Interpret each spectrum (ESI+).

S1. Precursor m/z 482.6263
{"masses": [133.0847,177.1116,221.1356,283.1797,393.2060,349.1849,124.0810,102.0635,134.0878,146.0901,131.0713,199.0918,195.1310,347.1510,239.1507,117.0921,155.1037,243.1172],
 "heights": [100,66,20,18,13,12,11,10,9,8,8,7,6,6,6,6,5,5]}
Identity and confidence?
Small ions: 117.0921 C6H13O2+. RT 4.1 min.

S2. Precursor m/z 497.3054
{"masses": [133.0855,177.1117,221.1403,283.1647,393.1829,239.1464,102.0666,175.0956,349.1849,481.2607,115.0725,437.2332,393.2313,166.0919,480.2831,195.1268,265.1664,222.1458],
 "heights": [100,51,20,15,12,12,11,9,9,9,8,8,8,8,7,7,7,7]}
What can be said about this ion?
Best ion formula, uncertain: C26H45N2O5S+. This ion alone may not settle the call. (p = 0.53). RT 4.1 min.
Peak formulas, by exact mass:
  175.0956: C8H15O4+
  239.1464: C14H23OS+
  283.1647: C14H23N2O4+
  437.2332: C24H37O5S+ loss of C2H8N2

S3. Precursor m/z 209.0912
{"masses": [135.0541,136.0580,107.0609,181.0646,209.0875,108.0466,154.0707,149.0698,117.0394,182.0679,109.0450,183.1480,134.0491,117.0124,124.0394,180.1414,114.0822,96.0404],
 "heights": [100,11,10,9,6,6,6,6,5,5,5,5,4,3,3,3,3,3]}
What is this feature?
Likely formula C10H12N2O3 ([M+H]+, ion C10H13N2O3+). (p = 0.83). RT 1.2 min.
Peak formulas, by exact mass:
  107.0609: C6H7N2+ loss of C4H6O3
  135.0541: C7H7N2O+ loss of C3H6O2
  149.0698: C8H9N2O+ loss of C2H4O2

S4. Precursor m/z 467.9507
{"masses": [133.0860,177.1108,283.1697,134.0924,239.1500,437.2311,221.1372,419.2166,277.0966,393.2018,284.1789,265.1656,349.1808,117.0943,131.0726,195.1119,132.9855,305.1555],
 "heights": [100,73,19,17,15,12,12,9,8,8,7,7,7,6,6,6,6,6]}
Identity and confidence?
Tentative formulas, best first: C13H18BrCl2KN3O4+ 0.30. RT 4.0 min.

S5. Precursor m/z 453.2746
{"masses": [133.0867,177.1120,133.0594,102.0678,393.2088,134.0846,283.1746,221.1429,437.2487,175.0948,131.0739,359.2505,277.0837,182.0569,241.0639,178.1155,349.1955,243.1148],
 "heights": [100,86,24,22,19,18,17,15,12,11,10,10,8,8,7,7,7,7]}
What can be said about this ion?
Best ion formula, uncertain: C27H42KO3+. This ion alone may not settle the call. Much of the strong signal is not assigned to this ion. RT 4.0 min.

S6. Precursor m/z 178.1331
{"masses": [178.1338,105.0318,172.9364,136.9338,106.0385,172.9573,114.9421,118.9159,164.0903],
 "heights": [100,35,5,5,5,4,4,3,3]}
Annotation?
Tentative formulas, best first: C10H16N3+ 0.17. RT 1.4 min.

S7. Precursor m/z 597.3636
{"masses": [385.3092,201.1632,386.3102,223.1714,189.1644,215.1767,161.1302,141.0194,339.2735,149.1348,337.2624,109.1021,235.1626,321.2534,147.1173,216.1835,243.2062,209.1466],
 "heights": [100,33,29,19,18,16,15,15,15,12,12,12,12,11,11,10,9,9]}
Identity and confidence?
Best ion formula, uncertain: C32H53O10+. (p = 0.86). RT 5.8 min.
Peak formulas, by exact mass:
  109.1021: C8H13+
  147.1173: C11H15+
  189.1644: C14H21+
  201.1632: C15H21+
  215.1767: C16H23+
  321.2534: C24H33+
  385.3092: C26H41O2+
Ranked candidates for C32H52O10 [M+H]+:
  CCC1C(O)C2C3CCC(C(C)CCC(=O)O)C3(C)CCC2C2(C)CCC(OC3OC(C(=O)O)C(O)C(O)C3O)CC12 (0.04)
  CCOC(=O)CCC(C)C1CCC2C3CCC4CC(OC5OC(C(=O)O)C(O)C(O)C5O)CCC4(C)C3CC(O)C12C (in silico) (0.04)
  CC(CCCCC(=O)O)C1CCC2C3CCC4CC(OC5OC(C(=O)O)C(O)C(O)C5O)CCC4(C)C3CC(O)C12C (in silico) (0.03)
  not listed (0.89)

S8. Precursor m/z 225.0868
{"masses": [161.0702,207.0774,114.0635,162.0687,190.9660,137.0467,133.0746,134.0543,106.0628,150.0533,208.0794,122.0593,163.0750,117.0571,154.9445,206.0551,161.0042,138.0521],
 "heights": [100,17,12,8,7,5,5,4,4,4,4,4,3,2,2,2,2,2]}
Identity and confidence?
Likely formula C10H12N2O4 ([M+H]+, ion C10H13N2O4+). (p = 0.89). RT 0.5 min.
Peak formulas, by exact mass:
  133.0746: C8H9N2+ loss of C2H4O4
  161.0702: C9H9N2O+ loss of CH2O2 + H2O
  207.0774: C10H11N2O3+ loss of H2O

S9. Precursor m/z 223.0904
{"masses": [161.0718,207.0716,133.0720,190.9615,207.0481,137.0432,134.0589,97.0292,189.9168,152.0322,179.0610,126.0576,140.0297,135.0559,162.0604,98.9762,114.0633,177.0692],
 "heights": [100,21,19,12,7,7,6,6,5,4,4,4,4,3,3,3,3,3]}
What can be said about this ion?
Tentative formulas, best first: C11H15N2OS+ 0.12. RT 0.5 min.

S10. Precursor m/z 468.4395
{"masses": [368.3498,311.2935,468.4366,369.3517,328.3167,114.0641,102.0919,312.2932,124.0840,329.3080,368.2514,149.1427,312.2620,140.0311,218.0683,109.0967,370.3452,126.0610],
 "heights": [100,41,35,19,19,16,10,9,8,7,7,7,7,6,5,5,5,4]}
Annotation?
Likely CCCCCCCCCCCCCCCCCC(=O)OCCN1C(C)(C)CC(O)CC1(C)C or a close isomer (C29H57NO3, [M+H]+). Class: Fatty Acyls. (p = 0.73). RT 7.1 min.
Peak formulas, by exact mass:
  102.0919: C5H12NO+
  311.2935: C20H39O2+ loss of C9H19NO
  328.3167: C20H42NO2+ loss of C9H16O
  368.3498: C23H46NO2+ loss of C6H12O
  370.3452: C26H44N+ loss of C3H14O3
  468.4366: C29H58NO3+ precursor
Ranked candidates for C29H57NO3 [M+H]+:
  CCCCCCCCCCCCCCCCCC(=O)OCCN1C(C)(C)CC(O)CC1(C)C (0.73)
  not listed (0.27)

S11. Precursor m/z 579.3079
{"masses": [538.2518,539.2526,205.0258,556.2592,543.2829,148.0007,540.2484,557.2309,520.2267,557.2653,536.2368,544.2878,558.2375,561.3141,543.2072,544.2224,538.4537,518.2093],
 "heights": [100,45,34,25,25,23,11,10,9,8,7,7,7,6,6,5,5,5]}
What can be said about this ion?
Composition C28H48N2NaO7S+; not identified further. A better scan would help confirm this. Much of the strong signal is not assigned to this ion. RT 4.7 min.

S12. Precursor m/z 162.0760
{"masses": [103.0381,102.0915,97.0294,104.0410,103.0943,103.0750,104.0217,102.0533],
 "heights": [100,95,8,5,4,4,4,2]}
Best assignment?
Best ion formula, uncertain: C6H12NO4+. (p = 0.68). RT 0.2 min.
Peak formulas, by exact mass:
  97.0294: C5H5O2+ loss of CH7NO2
  103.0381: C4H7O3+ loss of C2H5NO

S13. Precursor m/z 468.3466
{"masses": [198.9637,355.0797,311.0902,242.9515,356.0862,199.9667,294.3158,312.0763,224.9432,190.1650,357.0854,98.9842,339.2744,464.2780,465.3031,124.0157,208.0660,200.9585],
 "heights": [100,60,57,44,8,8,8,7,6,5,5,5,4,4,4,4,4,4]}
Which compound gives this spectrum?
Best ion formula, uncertain: C23H51NO6P+. A better scan would help confirm this. Much of the strong signal is not assigned to this ion. RT 6.6 min.

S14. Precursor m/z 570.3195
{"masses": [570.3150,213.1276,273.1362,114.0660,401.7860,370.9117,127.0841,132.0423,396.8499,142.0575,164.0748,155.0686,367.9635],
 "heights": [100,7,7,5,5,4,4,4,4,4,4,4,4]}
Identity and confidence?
Best ion formula, uncertain: C28H48N3O7S+. This ion alone may not settle the call. (p = 0.64). RT 3.2 min.
Peak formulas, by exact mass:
  114.0660: C4H8N3O+
  132.0423: C8H6NO+
  164.0748: C6H14NO2S+
  213.1276: C15H17O+
  273.1362: C19H17N2+
  570.3150: C28H48N3O7S+ precursor

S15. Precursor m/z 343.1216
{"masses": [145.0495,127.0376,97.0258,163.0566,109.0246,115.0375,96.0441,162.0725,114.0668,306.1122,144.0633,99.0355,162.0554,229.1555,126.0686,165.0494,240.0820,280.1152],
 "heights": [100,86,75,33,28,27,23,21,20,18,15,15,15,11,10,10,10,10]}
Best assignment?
Likely formula C12H22O11 ([M+H]+, ion C12H23O11+). RT 0.3 min.

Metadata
Source given for the study: animalia
Acquired on: maXis
Preparation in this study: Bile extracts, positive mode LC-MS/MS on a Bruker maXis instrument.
Method: positive mode LC-MS/MS, maXis
Material: bile
Title: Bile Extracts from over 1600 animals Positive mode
